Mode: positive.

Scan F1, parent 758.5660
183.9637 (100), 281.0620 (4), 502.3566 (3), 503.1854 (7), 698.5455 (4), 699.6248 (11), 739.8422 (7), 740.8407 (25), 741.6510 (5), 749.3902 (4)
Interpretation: Best ion formula, uncertain: C42H81NO8P+. Likely class: Glycerophospholipids. tR 67.3 min.
Assigned peaks: 183.9637 C2H3NO7P+

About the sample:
Sample origin: Papio anubis
Acquired on: LTQ Orbitrap Velos (Thermo Scientific)
Preparation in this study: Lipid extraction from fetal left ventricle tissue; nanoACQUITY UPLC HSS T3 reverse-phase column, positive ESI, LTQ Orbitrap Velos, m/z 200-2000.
Material: fetal cardiac tissue
Study: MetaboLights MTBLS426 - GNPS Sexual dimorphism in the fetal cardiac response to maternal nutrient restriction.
